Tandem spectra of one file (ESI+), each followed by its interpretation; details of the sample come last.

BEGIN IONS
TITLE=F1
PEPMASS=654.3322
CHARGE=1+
57.0701 40 C4H9+
83.0491 40 C5H7O+
147.1168 32 C11H15+
239.0468 9
337.0231 43
393.0858 19 C15H23O8P2+
469.1177 9 C21H27O8P2+ loss of C12H27N
525.1802 19 C25H35O8P2+ loss of C8H19N
581.2422 53 C29H43O8P2+ loss of C4H11N
637.3048 100 C33H51O8P2+ loss of NH3
END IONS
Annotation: Best ion formula, uncertain: C33H54NO8P2+. Estimated probability 0.65. It comes off at 519 s.
Possible structures for C33H50O8P2 [M+NH4]+ (probability): CC(C)(C)c1ccc(OP2(=O)OCC3(CO2)COP(=O)(Oc2ccc(C(C)(C)C)cc2C(C)(C)C)OC3)c(C(C)(C)C)c1, p=43%; not listed, p=57%

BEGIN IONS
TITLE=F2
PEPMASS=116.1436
57.0701 1
60.0446 2
70.0653 4
72.0808 6 C4H10N+ loss of C3H8
74.0964 48 C4H12N+ loss of C3H6
75.0553 2
81.0699 2
98.0965 15
100.1121 2 C6H14N+ loss of CH4
116.1434 100 C7H18N+ precursor
END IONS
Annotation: C7H18N+; most likely C7H17N as [M+H]+. No structure assigned. Estimated probability 0.73. It comes off at 528 s.
Possible structures for C7H17N [M+H]+ (probability): CCCN(CC)CC, p=6%; N,N-diethylpropan-2-amine, CCN(CC)C(C)C, p=5%; not listed, p=89%

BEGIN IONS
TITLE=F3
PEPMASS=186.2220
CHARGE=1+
57.0701 10 C4H9+ loss of C8H19N
74.0963 7 C4H12N+ loss of C8H16
100.9669 2
115.9542 2
116.9516 1
118.9672 4
119.9750 5
130.1591 17 C8H20N+ loss of C4H8
147.9017 1
186.2215 100 C12H28N+ precursor
END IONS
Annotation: Best ion formula, uncertain: C12H28N+. A better scan would help confirm this. Estimated probability 0.83. It comes off at 515 s.

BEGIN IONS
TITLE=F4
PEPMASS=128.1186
58.0650 2
59.0602 4
70.0649 35 C4H8N+ loss of C2H6N2
82.0647 5 C5H8N+ loss of CH6N2
85.0756 22 C4H9N2+ loss of C2H5N
87.0913 3
100.0750 7
111.0435 2
111.0912 100 C6H11N2+ loss of NH3
128.1177 10 C6H14N3+ precursor
END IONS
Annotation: C6H14N3+; most likely C6H13N3 as [M+H]+. No structure assigned. A better scan would help confirm this. Estimated probability 0.79. It comes off at 504 s.
Possible structures for C6H13N3 [M+H]+ (probability): 2-(2-methyl-4,5-dihydroimidazol-1-yl)ethanamine, CC1=NCCN1CCN, p=19%; (2-methyl-1,4,5,6-tetrahydropyrimidin-6-yl)methanamine, CC1=NCCC(CN)N1, p=5%; 2,6-dimethyl-1,4,5,6-tetrahydropyrimidin-4-amine, CC1=NC(N)CC(C)N1, p=3%; not listed, p=73%

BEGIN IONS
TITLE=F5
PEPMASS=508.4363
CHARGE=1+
55.0545 5 C4H7+
57.0701 5 C4H9+
69.0700 21 C5H9+
81.0700 6 C6H9+
83.0855 8 C6H11+
163.1119 5 C11H15O+
165.0910 77 C10H13O2+
177.0910 5 C11H13O2+
205.1223 10 C13H17O2+
427.3565 100 C29H47O2+ loss of C2H11NO2
END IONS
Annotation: C31H58NO4+; most likely C31H54O4 as [M+NH4]+. No structure assigned. A better scan would help confirm this. Estimated probability 0.79. It comes off at 532 s.

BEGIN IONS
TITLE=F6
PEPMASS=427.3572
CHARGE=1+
55.0545 10 C4H7+
69.0700 34 C5H9+
81.0699 7 C6H9+
83.0855 12 C6H11+
137.0962 7 C9H13O+
149.0961 10 C10H13O+
165.0911 100 C10H13O2+
191.1067 7 C12H15O2+
205.1223 11 C13H17O2+
427.3567 15 C29H47O2+ precursor
END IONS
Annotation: C29H47O2+; most likely C29H46O2 as [M+H]+. No structure assigned. Estimated probability 0.85. It comes off at 532 s.
Possible structures for C29H46O2 [M+H]+ (probability): CC(C)=CCCC(C)=CCCC(C)CCCC1(C)CCc2c(C)c(O)c(C)c(C)c2O1, p=49%; not listed, p=51%

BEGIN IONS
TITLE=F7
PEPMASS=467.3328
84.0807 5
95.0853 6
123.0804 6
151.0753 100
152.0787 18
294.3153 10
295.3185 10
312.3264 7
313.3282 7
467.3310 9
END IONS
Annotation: Ion formula C23H49NO6P+; adduct and structure open. What was isolated is the M+1 isotope of that ion. Estimated probability 0.94. It comes off at 507 s.

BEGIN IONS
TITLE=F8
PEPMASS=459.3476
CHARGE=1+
55.0545 10 C4H7+
69.0700 16 C5H9+
81.0698 17 C6H9+
95.0856 9 C7H11+
109.1013 9 C8H13+
137.0963 8 C9H13O+
149.0959 15 C10H13O+
165.0912 100 C10H13O2+
205.1221 12 C13H17O2+
441.3351 17 C29H45O3+ loss of H2O
END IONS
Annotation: C29H47O4+; most likely C29H46O4 as [M+H]+. No structure assigned. Class: Prenol lipids. Estimated probability 0.72. It comes off at 516 s.
Possible structures for C29H46O4 [M+H]+ (probability): CC(=CCCC(C)CCCC(C)CCCC1(C)CCc2c(C)c(O)c(C)c(C)c2O1)C(=O)O (in silico), p=14%; Cc1c(C)c2c(c(C=O)c1O)CCC(C)(C(=O)CCC(C)CCCC(C)CCCC(C)C)O2, p=10%; not listed, p=76%

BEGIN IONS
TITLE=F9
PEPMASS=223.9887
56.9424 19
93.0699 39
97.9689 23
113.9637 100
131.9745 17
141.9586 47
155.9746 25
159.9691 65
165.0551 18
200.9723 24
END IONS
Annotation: Reads as inorganic or metal-containing ion. Estimated probability 0.80. It comes off at 526 s.

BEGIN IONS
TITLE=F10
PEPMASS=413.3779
69.0697 25 C5H9+
109.1012 12 C8H13+
149.0960 100 C10H13O+
151.0755 77
165.0911 56
177.0908 21
179.1071 15
189.1275 82 C13H17O+
191.1070 26
205.1218 36
END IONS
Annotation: [M+H-H2O]+ of C29H50O2; a weak lead is alpha-Tocopherol, Cc1c(C)c2c(c(C)c1O)CCC(C)(CCCC(C)CCCC(C)CCCC(C)C)O2 or something close to it. Estimated probability 0.53. It comes off at 515 s.
Possible structures for C29H50O2 [M+H-H2O]+ (probability): alpha-Tocopherol, Cc1c(C)c2c(c(C)c1O)CCC(C)(CCCC(C)CCCC(C)CCCC(C)C)O2, p=53%; not listed, p=47%

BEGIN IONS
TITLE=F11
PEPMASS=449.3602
95.0854 6 C7H11+
123.0802 8 C8H11O+
150.0677 13
151.0754 100 C9H11O2+
152.0783 17
191.1064 15 C12H15O2+
413.3375 5 C28H45O2+ loss of 2 H2O
430.3427 10
431.3464 26
449.3589 8 C28H49O4+ precursor
END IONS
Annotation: C28H49O4+; most likely C28H48O4 as [M+H]+. No structure assigned. A better scan would help confirm this. Estimated probability 0.79. It comes off at 505 s.

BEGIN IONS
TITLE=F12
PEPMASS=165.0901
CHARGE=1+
83.0241 14
83.0604 27
107.0602 16
122.0714 33
123.0793 13 C8H11O+ loss of C2H2O
124.0505 12
124.0870 100
137.0962 11 C9H13O+ loss of CO
148.0867 27
165.0910 33 C10H13O2+ precursor
END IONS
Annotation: Best ion formula, uncertain: C10H13O2+. A better scan would help confirm this. Estimated probability 0.76. It comes off at 531 s.

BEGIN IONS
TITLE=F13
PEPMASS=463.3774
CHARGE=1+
55.0545 8 C4H7+
57.0701 7 C4H9+
69.0700 30 C5H9+
81.0697 8 C6H9+
83.0856 10 C6H11+
149.0964 8 C10H13O+
165.0911 100 C10H13O2+
177.0911 6 C11H13O2+
205.1219 12 C13H17O2+
427.3567 43 C29H47O2+ loss of 2 H2O
END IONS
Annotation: [M+H]+ of C29H50O4; a weak lead is Cc1c(C)c2c(c(C)c1O)CCC(C)(CCCC(C)CCCC(C)(O)CCCC(C)(C)O)O2 or something close to it. Estimated probability 0.51. It comes off at 529 s.
Possible structures for C29H50O4 [M+H]+ (probability): Cc1c(C)c2c(c(C)c1O)CCC(C)(CCCC(C)CCCC(C)(O)CCCC(C)(C)O)O2, p=15%; Cc1c(C)c2c(c(C)c1O)CCC(C)(CCCC(C)CC(O)CC(C)CCCC(C)(C)O)O2, p=5%; not listed, p=80%

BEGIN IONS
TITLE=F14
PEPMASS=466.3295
55.0544 4 C4H7+
84.0807 9 C5H10N+
95.0855 6 C7H11+
123.0805 5 C8H11O+
151.0753 100 C9H11O2+
294.3153 28 C20H40N+ loss of C3H9O6P
312.3255 13 C20H42NO+ loss of C3H7O5P
431.3522 7
448.3180 11 C23H47NO5P+ loss of H2O
466.3292 17 C23H49NO6P+ precursor
END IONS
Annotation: Tentatively the lipid LPE O-18:1 (C23H48NO6P, [M+H]+). Estimated probability 0.69. It comes off at 507 s.

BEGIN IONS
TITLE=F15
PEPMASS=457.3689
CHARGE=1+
57.0701 6 C4H9+
69.0698 6 C5H9+
107.0856 10 C8H11+
145.1518 6
172.8534 7
183.1480 6
289.1818 9 C18H25O3+ loss of C12H24
317.2476 26 C21H33O2+ loss of C9H16O
439.3569 8 C30H47O2+ loss of H2O
457.3664 100 C30H49O3+ precursor
END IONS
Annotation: Best ion formula, uncertain: C30H49O3+. Estimated probability 0.80. It comes off at 531 s.
Possible structures (probability): Sapelin a, CC(C)(O)C1OCC(C2CCC3(C)C4=CCC5C(C)(C)C(O)CCC5(C)C4CCC23C)CC1O as [M+H-H2O]+, p=13%; CC(C)CCCC(C)C1CCC2(C)C3=C(C(=O)CC12C)C1(C)CCC(O)C(C)(C)C1CC3=O as [M+H]+, p=12%; CC(C)CCCC(C)C1CC(=O)C2(C=O)C3=CCC4C(C)(C)C(O)CCC4(C)C3CCC12C as [M+H]+, p=7%; not listed, p=68%

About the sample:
Organism or sample type: Mus musculus
Instrument: Q Exactive
Study: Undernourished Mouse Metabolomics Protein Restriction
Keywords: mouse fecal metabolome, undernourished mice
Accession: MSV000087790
